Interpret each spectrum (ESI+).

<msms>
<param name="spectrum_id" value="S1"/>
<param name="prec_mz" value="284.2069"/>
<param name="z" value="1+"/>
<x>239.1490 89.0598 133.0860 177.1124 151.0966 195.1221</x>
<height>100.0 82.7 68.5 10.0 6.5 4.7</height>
<assignment>"C10H23O6+ (loss of C2H7N)" "C4H9O2+" "C6H13O3+" "" "C6H15O4+" "C8H19O5+ (loss of C4H11NO)"</assignment>
</msms>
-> Tentatively 3,6,9,12,15-Pentaoxaheptadecan-1-ol, CCOCCOCCOCCOCCOCCO (C12H26O6, [M+NH4]+). Class: Organooxygen compounds. (p = 0.55). RT 39 s.
Candidates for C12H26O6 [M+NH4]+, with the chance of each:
3,6,9,12,15-Pentaoxaheptadecan-1-ol, CCOCCOCCOCCOCCOCCO, p=0.55
other, p=0.45

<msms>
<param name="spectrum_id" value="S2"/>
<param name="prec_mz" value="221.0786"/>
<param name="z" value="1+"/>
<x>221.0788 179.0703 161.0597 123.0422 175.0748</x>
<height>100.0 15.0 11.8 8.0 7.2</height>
<assignment>"C10H14NaO4+ precursor" "C10H11O3+ (loss of H3NaO)" "C10H9O2+ (loss of H5NaO2)" "C5H8NaO2+ (loss of C5H6O2)" ""</assignment>
</msms>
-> Best ion formula, uncertain: C10H14NaO4+. A better scan would help confirm this. (p = 0.77). RT 60 s.

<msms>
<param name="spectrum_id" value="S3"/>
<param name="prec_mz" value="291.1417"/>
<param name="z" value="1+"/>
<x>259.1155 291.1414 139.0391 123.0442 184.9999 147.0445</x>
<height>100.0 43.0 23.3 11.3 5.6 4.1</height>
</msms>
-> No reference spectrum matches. Candidate ion formulas, none certain: C11H24NaO7+ (62% of fragment height). Precursor loses CH4O to 259.1155. Fragments with one fitting formula: 123.0442 C7H7O2+. RT 51 s.

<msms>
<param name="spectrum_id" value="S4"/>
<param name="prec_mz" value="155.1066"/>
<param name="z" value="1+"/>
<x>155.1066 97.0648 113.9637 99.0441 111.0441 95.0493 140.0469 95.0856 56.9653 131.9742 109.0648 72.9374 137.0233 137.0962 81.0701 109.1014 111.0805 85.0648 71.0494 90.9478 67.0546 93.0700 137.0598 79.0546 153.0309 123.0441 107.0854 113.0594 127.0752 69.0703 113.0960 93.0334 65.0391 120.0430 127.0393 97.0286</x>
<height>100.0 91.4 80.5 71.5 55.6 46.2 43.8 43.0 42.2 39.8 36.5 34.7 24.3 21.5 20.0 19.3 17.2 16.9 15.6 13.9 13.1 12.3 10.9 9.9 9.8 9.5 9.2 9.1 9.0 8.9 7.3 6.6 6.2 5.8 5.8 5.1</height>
<assignment>"C9H15O2+ precursor" "C6H9O+ (loss of C3H6O)" "" "C5H7O2+ (loss of C4H8)" "C6H7O2+ (loss of C3H8)" "C6H7O+ (loss of C3H8O)" "" "C7H11+ (loss of C2H4O2)" "" "" "C7H9O+ (loss of C2H6O)" "" "" "C9H13O+ (loss of H2O)" "C6H9+ (loss of C3H6O2)" "C8H13+ (loss of CH2O2)" "C7H11O+ (loss of C2H4O)" "C5H9O+ (loss of C4H6O)" "C4H7O+ (loss of C5H8O)" "" "C5H7+ (loss of C4H8O2)" "C7H9+ (loss of C2H6O2)" "" "C6H7+ (loss of C3H8O2)" "" "" "C8H11+ (loss of CH4O2)" "C6H9O2+ (loss of C3H6)" "C7H11O2+ (loss of C2H4)" "C5H9+ (loss of C4H6O2)" "C7H13O+ (loss of C2H2O)" "C6H5O+ (loss of C3H10O)" "C5H5+ (loss of C4H10O2)" "" "" "C5H5O2+ (loss of C4H10)"</assignment>
</msms>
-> Ion C9H15O2+, likely [M+H]+ of C9H14O2; structure open. (p = 0.84). RT 46 s.

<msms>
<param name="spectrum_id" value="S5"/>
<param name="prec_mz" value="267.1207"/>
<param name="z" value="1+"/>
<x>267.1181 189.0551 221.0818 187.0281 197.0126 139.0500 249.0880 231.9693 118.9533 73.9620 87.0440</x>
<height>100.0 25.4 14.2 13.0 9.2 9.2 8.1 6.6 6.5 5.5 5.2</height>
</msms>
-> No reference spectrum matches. No confident formula. Fragments with one fitting formula: 87.0440 C4H7O2+. RT 41 s.

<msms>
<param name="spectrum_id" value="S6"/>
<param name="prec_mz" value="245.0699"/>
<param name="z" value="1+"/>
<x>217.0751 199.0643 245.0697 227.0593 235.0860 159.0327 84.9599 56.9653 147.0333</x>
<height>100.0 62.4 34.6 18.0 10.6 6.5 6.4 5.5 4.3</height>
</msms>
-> Reads as metal adduct ion. (p = 0.85). RT 42 s.

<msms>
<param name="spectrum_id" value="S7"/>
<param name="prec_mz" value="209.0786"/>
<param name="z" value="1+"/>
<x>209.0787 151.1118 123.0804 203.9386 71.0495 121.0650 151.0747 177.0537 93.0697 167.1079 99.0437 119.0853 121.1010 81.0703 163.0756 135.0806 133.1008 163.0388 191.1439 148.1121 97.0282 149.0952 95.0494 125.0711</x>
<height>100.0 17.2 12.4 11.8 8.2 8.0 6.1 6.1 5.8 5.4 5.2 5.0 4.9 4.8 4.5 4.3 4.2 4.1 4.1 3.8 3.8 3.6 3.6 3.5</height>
<assignment>"C9H14NaO4+ precursor" "" "C8H11O+ (loss of CH3NaO3)" "" "C4H7O+" "C8H9O+ (loss of CH5NaO3)" "C9H11O2+ (loss of H3NaO2)" "" "C7H9+" "" "C5H7O2+" "" "" "C6H9+" "" "C9H11O+ (loss of H3NaO3)" "" "" "" "" "C5H5O2+" "" "C6H7O+" ""</assignment>
</msms>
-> Best ion formula, uncertain: C9H14NaO4+. (p = 0.56). RT 55 s.

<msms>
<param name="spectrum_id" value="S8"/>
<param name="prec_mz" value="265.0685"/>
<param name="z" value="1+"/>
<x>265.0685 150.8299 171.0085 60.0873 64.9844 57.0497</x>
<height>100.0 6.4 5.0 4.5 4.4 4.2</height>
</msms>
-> Composition C11H14NaO6+; not identified further. This ion alone may not settle the call. RT 53 s.

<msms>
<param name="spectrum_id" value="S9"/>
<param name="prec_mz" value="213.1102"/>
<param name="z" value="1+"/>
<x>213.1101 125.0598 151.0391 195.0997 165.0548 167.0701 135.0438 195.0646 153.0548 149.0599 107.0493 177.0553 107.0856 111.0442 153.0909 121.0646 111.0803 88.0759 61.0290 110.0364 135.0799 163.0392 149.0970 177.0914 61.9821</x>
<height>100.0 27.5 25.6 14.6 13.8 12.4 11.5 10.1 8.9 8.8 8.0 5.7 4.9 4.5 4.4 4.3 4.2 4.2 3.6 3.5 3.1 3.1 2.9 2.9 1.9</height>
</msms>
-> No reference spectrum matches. No confident formula. Precursor loses H2O to 195.0997. Fragments with one fitting formula: 153.0548 C8H9O3+, 121.0646 C8H9O+, 111.0803 C7H11O+, 88.0759 C4H10NO+. RT 57 s.

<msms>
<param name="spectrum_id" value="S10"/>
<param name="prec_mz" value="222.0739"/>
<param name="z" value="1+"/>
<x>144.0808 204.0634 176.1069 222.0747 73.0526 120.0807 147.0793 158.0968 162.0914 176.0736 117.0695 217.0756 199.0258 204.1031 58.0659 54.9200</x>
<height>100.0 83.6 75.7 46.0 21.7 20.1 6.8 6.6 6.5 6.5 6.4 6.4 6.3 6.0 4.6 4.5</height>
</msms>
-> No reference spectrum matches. No confident formula. Precursor loses H2O to 204.0634. Fragments with one fitting formula: 120.0807 C8H10N+, 117.0695 C9H9+. RT 43 s.

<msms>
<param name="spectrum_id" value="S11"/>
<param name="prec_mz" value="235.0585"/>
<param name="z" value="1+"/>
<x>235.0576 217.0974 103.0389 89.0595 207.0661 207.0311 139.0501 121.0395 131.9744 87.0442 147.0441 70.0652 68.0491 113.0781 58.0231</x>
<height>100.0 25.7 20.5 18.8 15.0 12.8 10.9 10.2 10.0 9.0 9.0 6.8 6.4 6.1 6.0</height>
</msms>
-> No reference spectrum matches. No confident formula. Fragments with one fitting formula: 139.0501 C6H7N2O2+, 103.0389 C4H7O3+, 89.0595 C4H9O2+, 87.0442 C4H7O2+, 70.0652 C4H8N+, 68.0491 C4H6N+. RT 39 s.

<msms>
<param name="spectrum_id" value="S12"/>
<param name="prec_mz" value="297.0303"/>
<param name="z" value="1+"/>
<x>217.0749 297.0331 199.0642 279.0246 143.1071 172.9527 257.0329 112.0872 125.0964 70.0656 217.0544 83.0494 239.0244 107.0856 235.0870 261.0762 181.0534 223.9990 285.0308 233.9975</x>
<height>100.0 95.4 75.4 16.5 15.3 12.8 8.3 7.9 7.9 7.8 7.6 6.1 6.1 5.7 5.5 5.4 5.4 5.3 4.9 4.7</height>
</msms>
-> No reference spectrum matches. No confident formula. Fragments with one fitting formula: 83.0494 C5H7O+, 70.0656 C4H8N+. RT 45 s.

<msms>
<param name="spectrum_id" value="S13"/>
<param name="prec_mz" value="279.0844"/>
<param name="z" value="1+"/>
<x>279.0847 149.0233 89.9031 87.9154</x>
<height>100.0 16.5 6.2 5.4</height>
<assignment>"C12H16NaO6+ precursor" "C8H5O3+" "" ""</assignment>
</msms>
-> Best ion formula, uncertain: C12H16NaO6+. A better scan would help confirm this. (p = 0.75). RT 58 s.

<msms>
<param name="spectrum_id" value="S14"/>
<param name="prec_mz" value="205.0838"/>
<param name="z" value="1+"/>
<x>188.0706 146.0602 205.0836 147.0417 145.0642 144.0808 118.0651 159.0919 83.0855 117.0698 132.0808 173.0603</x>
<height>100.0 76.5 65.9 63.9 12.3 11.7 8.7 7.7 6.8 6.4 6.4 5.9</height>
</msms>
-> Best ion formula, uncertain: C10H14NaO3+. A better scan would help confirm this. Some main peaks are unassigned, so the spectrum may be mixed. RT 59 s.

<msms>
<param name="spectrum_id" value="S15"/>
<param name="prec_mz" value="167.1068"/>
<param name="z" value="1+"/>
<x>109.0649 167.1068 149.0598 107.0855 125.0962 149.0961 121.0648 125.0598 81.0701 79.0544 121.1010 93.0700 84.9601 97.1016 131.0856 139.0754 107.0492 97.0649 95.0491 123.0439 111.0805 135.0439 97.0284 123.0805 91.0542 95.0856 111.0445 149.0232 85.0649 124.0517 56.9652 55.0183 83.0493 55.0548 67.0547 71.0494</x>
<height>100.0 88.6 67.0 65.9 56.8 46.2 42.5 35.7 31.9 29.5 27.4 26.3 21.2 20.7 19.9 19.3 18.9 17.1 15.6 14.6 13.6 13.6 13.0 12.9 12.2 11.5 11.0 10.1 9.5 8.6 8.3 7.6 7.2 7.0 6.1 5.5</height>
<assignment>"C7H9O+ (loss of C3H6O)" "C10H15O2+ precursor" "" "C8H11+ (loss of C2H4O2)" "C8H13O+ (loss of C2H2O)" "C10H13O+ (loss of H2O)" "C8H9O+ (loss of C2H6O)" "C7H9O2+ (loss of C3H6)" "C6H9+ (loss of C4H6O2)" "C6H7+ (loss of C4H8O2)" "C9H13+ (loss of CH2O2)" "C7H9+ (loss of C3H6O2)" "" "C7H13+ (loss of C3H2O2)" "C10H11+ (loss of 2 H2O)" "C8H11O2+ (loss of C2H4)" "C7H7O+ (loss of C3H8O)" "C6H9O+ (loss of C4H6O)" "C6H7O+ (loss of C4H8O)" "C7H7O2+ (loss of C3H8)" "C7H11O+ (loss of C3H4O)" "" "C5H5O2+ (loss of C5H10)" "C8H11O+ (loss of C2H4O)" "C7H7+ (loss of C3H8O2)" "C7H11+ (loss of C3H4O2)" "C6H7O2+ (loss of C4H8)" "" "C5H9O+ (loss of C5H6O)" "" "" "C3H3O+" "C5H7O+ (loss of C5H8O)" "C4H7+" "C5H7+" "C4H7O+ (loss of C6H8O)"</assignment>
</msms>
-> Ion C10H15O2+, likely [M+H]+ of C10H14O2; structure open. (p = 0.84). RT 54 s.

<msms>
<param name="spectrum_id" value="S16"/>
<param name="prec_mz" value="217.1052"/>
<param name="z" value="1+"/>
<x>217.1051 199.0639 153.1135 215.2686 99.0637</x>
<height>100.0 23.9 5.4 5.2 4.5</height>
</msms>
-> Best ion formula, uncertain: C13H14NO2+. What was isolated is the M+1 isotope of that ion. RT 44 s.

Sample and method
Sample origin: Homo sapiens
Acquired on: Q Exactive
Time: day 1
Clinical group: Staphylococcus aureus device infection
Extract: ethanol-water (1:1)
Material: skin swab
Treatment: bacteriophage therapy with antibiotics
Method: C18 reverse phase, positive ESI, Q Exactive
Dataset: Bacteriophage
